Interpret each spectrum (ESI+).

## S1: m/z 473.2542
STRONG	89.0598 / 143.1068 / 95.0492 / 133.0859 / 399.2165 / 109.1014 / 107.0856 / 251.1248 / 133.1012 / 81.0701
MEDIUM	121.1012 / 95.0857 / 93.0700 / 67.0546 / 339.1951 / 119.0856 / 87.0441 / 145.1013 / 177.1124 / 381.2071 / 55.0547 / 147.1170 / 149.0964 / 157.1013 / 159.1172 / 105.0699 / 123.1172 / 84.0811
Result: By mass alone: 159.1172 C12H15+, 157.1013 C12H13+, 149.0964 C10H13O+, 147.1170 C11H15+, 145.1013 C11H13+, 143.1068 C8H15O2+, 123.1172 C9H15+, 121.1012 C9H13+, 119.0856 C9H11+, 109.1014 C8H13+, 107.0856 C8H11+, 105.0699 C8H9+, 95.0857 C7H11+, 95.0492 C6H7O+, 93.0700 C7H9+, 89.0598 C4H9O2+, 87.0441 C4H7O2+, 84.0811 C5H10N+, 81.0701 C6H9+, 67.0546 C5H7+, 55.0547 C4H7+. No formula scored well. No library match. It comes off at 4.4 min.

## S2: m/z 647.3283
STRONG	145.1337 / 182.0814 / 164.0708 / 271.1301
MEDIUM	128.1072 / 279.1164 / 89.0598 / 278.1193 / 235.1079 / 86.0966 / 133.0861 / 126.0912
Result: By mass alone: 145.1337 C7H17N2O+, 128.1072 C7H14NO+, 126.0912 C7H12NO+, 89.0598 C4H9O2+, 86.0966 C5H12N+. No formula scored well. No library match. It comes off at 2.8 min.

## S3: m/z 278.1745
STRONG	86.0966 [C5H12N+ from *N1CCCCC1] / 278.1748 [C16H24NO3+ (precursor)] / 141.1274 [C9H17O+ (loss of C7H7NO2)]
MEDIUM	81.0701 [C6H9+ (loss of C10H15NO3)] / 85.0649 [C5H9O+ (loss of C11H15NO2)] / 71.0494 [C4H7O+] / 168.1383 [C10H18NO+ from *CCCCC(=O)N1CCCCC1] / 112.0757 [C6H10NO+ from *C(=O)N1CCCCC1] / 123.1168 [C9H15+ (loss of C7H9NO3)] / 67.0546 [C5H7+] / 149.0598 [C9H9O2+ (loss of C7H15NO)]
WEAK	193.0856 [C11H13O3+ from *C(=O)CCCCc1ccc(O)c(O)c1]
Result: Likely O=C(CCCCc1ccc(O)c(O)c1)N1CCCCC1 (C16H23NO3, [M+H]+). Likely class: Piperidines. (p = 0.75). It comes off at 4.1 min.
Candidates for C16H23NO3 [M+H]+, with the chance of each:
  75% O=C(CCCCc1ccc(O)c(O)c1)N1CCCCC1
  25% none of these

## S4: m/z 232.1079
STRONG	188.1183 [C11H14N3+ (loss of CO2)] / 214.0982 [C12H12N3O+ (loss of H2O)] / 97.0285 [C5H5O2+ (loss of C7H9N3)]
MEDIUM	139.0867 [C7H11N2O+ (loss of C5H3NO)] / 232.1083 [C12H14N3O2+ (precursor)] / 60.0448 [C2H6NO+ (loss of C10H8N2O)] / 84.9598 / 208.9548 / 186.0909 / 118.0651 [C8H8N+ (loss of C4H6N2O2)] / 86.0965 / 189.1216
WEAK	126.0914 / 56.9653 / 83.0858 [C6H11+ (loss of C6H3N3O2)] / 72.0810 [C4H10N+ (loss of C8H4N2O2)] / 121.0762 [C7H9N2+ (loss of C5H5NO2)] / 118.1225 / 214.1413
Result: Composition C12H14N3O2+; not identified further. A better scan would help confirm this. (p = 0.94). It comes off at 3.1 min.

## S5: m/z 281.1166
STRONG	281.1169 [C18H17O3+ (precursor)] / 107.0492 [C7H7O+ (loss of C11H10O2)] / 133.0648 [C9H9O+ (loss of C9H8O2)] / 187.0754 [C12H11O2+ (loss of C6H6O)] / 263.1065 [C18H15O2+ (loss of H2O)]
MEDIUM	276.1115 / 161.0598 [C10H9O2+ (loss of C8H8O)] / 145.0649 [C10H9O+ (loss of C8H8O2)] / 258.1011 / 239.1067 [C16H15O2+ (loss of C2H2O)] / 86.0965 / 162.0439 / 216.0910 / 234.9518 / 230.1065 / 232.1222
WEAK	257.9676 / 159.0806 [C11H11O+ (loss of C7H6O2)] / 212.0959
Result: Composition C18H17O3+; not identified further. (p = 1.00). It comes off at 3.3 min.
Candidates, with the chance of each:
  24% Enterolactone, O=C1OCC(Cc2cccc(O)c2)C1Cc1cccc(O)c1 as [M+H-H2O]+
  9% O=CC(=Cc1ccc(O)cc1)CC=Cc1ccc(O)cc1 as [M+H]+
  67% none of these

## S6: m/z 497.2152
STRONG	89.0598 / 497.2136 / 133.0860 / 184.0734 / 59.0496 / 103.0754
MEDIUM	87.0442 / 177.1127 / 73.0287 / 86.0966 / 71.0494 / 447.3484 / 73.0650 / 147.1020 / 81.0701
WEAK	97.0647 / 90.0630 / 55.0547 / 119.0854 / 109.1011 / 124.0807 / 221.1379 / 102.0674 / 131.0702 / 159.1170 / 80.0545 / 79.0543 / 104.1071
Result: By mass alone: 147.1020 C7H15O3+, 103.0754 C5H11O2+, 89.0598 C4H9O2+, 87.0442 C4H7O2+, 86.0966 C5H12N+, 81.0701 C6H9+, 73.0650 C4H9O+, 73.0287 C3H5O2+, 71.0494 C4H7O+, 59.0496 C3H7O+. Formula candidates: C28H33O8+ (87% of fragment height). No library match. It comes off at 3.7 min.

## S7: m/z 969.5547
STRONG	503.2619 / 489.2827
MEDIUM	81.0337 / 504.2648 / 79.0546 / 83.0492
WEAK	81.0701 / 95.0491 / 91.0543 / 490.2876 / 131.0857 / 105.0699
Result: By mass alone: 83.0492 C5H7O+, 81.0337 C5H5O+, 79.0546 C6H7+. No formula scored well. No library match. It comes off at 4.1 min.

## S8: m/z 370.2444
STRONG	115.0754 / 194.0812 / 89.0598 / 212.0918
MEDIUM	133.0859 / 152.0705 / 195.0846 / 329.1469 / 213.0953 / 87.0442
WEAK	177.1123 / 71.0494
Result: By mass alone: 152.0705 C8H10NO2+, 115.0754 C6H11O2+, 89.0598 C4H9O2+, 87.0442 C4H7O2+. Formula candidates: C16H36NO8+ (79% of fragment height). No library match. It comes off at 3.5 min.

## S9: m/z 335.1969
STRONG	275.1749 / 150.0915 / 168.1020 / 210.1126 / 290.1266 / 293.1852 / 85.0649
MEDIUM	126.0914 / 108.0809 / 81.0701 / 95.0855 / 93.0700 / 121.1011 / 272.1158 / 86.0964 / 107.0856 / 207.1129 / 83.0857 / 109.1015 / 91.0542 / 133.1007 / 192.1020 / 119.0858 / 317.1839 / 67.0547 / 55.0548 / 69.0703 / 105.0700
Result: Possibly a dimer of the ion at 168.1020. Formula candidates: C18H27N2O4+ (100% of fragment height). Top candidate: [M+H]+ of C18H26N2O4. Assuming C18H27N2O4+: fragments: 293.1852 C16H25N2O3+, 275.1749 C16H23N2O2+, 210.1126 C11H16NO3+, 207.1129 C11H15N2O2+, 192.1020 C11H14NO2+, 168.1020 C9H14NO2+, 150.0915 C9H12NO+, 126.0914 C7H12NO+, 121.1011 C9H13+, 119.0858 C9H11+, 109.1015 C8H13+, 108.0809 C7H10N+, 107.0856 C8H11+, 105.0700 C8H9+, 95.0855 C7H11+, 93.0700 C7H9+, 91.0542 C7H7+, 86.0964 C5H12N+, 85.0649 C5H9O+, 83.0857 C6H11+, 81.0701 C6H9+, 69.0703 C5H9+, 67.0547 C5H7+, 55.0548 C4H7+. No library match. It comes off at 3.8 min.

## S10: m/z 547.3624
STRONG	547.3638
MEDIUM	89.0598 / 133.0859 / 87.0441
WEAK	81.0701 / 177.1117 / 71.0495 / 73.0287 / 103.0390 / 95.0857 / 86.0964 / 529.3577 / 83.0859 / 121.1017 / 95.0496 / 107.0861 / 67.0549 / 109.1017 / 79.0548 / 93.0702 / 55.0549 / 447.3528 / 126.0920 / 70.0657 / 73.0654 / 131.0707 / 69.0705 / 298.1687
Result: By mass alone: 131.0707 C6H11O3+, 126.0920 C7H12NO+, 121.1017 C9H13+, 109.1017 C8H13+, 107.0861 C8H11+, 103.0390 C4H7O3+, 95.0857 C7H11+, 95.0496 C6H7O+, 93.0702 C7H9+, 89.0598 C4H9O2+, 87.0441 C4H7O2+, 86.0964 C5H12N+, 83.0859 C6H11+, 81.0701 C6H9+, 79.0548 C6H7+, 73.0654 C4H9O+, 73.0287 C3H5O2+, 71.0495 C4H7O+, 70.0657 C4H8N+, 69.0705 C5H9+, 67.0549 C5H7+, 55.0549 C4H7+. No formula scored well. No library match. It comes off at 4.4 min.

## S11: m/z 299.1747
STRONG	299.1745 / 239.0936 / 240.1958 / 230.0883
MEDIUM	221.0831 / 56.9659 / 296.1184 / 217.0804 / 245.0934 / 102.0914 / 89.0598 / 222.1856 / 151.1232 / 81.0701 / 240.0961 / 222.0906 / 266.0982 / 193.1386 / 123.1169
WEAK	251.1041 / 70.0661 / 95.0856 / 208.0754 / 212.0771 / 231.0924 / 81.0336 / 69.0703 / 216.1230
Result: Tentative composition C18H23N2O2+. It comes off at 3.2 min.

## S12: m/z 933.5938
STRONG	467.3007 [C26H43O7+] / 449.2904 [C26H41O6+] / 413.2694 [C26H37O4+] / 85.0650 [C5H9O+] / 111.0805 [C7H11O+] / 431.2798 [C26H39O5+] / 395.2588 [C26H35O3+]
MEDIUM	95.0492 [C6H7O+] / 99.0805 [C6H11O+] / 81.0337 [C5H5O+] / 227.1800 [C17H23+] / 468.3056 / 133.1014 / 185.1325 [C14H17+] / 171.1172 [C13H15+] / 81.0701 [C6H9+] / 95.0856 [C7H11+] / 121.1013 [C9H13+] / 125.0598 [C7H9O2+] / 367.2644 [C25H35O2+] / 377.2485 [C26H33O2+] / 119.0857 [C9H11+] / 157.1013 [C12H13+] / 105.0701 [C8H9+] / 99.0442 [C5H7O2+] / 107.0857 [C8H11+] / 414.2720 / 235.1315
Result: Tentative composition C52H85O14+. (p = 0.58). It comes off at 4.1 min.

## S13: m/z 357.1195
STRONG	311.1133 [C16H15N4O3+ (loss of CH2O2)]
MEDIUM	357.1189 [C17H17N4O5+ (precursor)] / 254.0923 [C14H12N3O2+ (loss of C3H5NO3)] / 312.1162 / 226.0975 [C13H12N3O+ (loss of C4H5NO4)]
Result: Tentative composition C17H17N4O5+. (p = 0.51). It comes off at 3.0 min.

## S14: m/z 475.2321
STRONG	362.1913 / 89.0598 [C4H9O2+] / 133.0859 / 362.6936
MEDIUM	87.0442 [C4H7O2+] / 369.2072 [C23H29O4+ (loss of C3H6O4)] / 351.1965 [C23H27O3+ (loss of C3H8O5)] / 323.2008 [C22H27O2+ (loss of C4H8O6)] / 177.1124 [C8H17O4+] / 103.0391 [C4H7O3+] / 195.1166 [C15H15+] / 86.0964 / 133.1004 / 355.1609 / 119.0853 [C9H11+] / 157.1013 [C12H13+] / 159.0915 / 159.1166 [C12H15+] / 221.1331 [C17H17+] / 207.1173 [C16H15+] / 245.0685 / 93.0698 [C7H9+] / 95.0855 [C7H11+] / 359.1809 / 387.2158 [C23H31O5+ (loss of C3H4O3)] / 263.1790 [C20H23+] / 135.1168 [C10H15+] / 70.0655
Result: Tentative composition C26H35O8+. (p = 0.83). It comes off at 3.2 min.

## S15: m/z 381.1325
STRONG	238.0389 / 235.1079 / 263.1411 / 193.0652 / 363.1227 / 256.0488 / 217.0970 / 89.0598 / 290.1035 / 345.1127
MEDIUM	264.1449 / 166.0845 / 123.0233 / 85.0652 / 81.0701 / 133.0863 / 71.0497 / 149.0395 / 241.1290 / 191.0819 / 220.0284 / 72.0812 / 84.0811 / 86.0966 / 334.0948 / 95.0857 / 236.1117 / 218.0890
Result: Losses from the precursor: H2O to 363.1227, 2 H2O to 345.1127. By mass alone: 95.0857 C7H11+, 89.0598 C4H9O2+, 86.0966 C5H12N+, 85.0652 C5H9O+, 84.0811 C5H10N+, 81.0701 C6H9+, 72.0812 C4H10N+, 71.0497 C4H7O+. Formula candidates: C14H25N2O8S+ (88% of fragment height); C16H22N4O5P+ (96% of fragment height). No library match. It comes off at 2.8 min.

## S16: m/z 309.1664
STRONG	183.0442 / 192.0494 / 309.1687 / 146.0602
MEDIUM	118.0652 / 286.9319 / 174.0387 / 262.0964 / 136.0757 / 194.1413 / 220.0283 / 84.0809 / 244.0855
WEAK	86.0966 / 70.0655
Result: Tentative composition C15H26NaO5+. Another ion of the same compound would help confirm this. Some main peaks are unassigned, so the spectrum may be mixed. It comes off at 2.9 min.

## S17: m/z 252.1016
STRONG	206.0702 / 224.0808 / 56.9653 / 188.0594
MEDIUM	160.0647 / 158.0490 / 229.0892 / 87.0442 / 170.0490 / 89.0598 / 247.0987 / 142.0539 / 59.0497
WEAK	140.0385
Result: Likely calcium adduct ion: CaC10H21O3Na+. (p = 0.63). It comes off at 3.3 min.

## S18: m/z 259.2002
STRONG	129.1022 [C6H13N2O+ (loss of C7H14O2)] / 84.0809 [C5H10N+ (loss of C8H17NO3)] / 240.1959 / 130.0863 [C6H12NO2+ (loss of C7H15NO)] / 147.1128 [C6H15N2O2+ (loss of C7H12O)] / 241.1992
MEDIUM	222.1855 / 123.1169 [C9H15+ (loss of C4H12N2O3)] / 85.1013 [C6H13+ (loss of C7H14N2O3)] / 70.0655 [C4H8N+ (loss of C9H19NO3)] / 81.0700 [C6H9+ (loss of C7H18N2O3)] / 196.1695 [C12H22NO+ (loss of CH5NO2)] / 113.0961 [C7H13O+ (loss of C6H14N2O2)] / 95.0855 [C7H11+ (loss of C6H16N2O3)] / 223.1866
Result: Tentative composition C13H27N2O3+. Likely class: Carboxylic acids and derivatives. (p = 0.59). It comes off at 2.8 min.
Candidates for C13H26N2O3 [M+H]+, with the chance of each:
  11% 2-amino-6-(heptanoylamino)hexanoic acid, CCCCCCC(=O)NCCCCC(N)C(=O)O (in silico)
  3% 6-amino-2-(heptanoylamino)hexanoic acid, CCCCCCC(=O)NC(CCCCN)C(=O)O (in silico)
  86% none of these

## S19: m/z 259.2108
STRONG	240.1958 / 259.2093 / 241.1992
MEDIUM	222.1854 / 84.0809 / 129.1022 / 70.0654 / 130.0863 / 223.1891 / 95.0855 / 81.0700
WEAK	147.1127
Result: By mass alone: 129.1022 C6H13N2O+. No formula scored well. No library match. It comes off at 2.7 min.

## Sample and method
Source: Homo sapiens
MS platform: Q Exactive
Study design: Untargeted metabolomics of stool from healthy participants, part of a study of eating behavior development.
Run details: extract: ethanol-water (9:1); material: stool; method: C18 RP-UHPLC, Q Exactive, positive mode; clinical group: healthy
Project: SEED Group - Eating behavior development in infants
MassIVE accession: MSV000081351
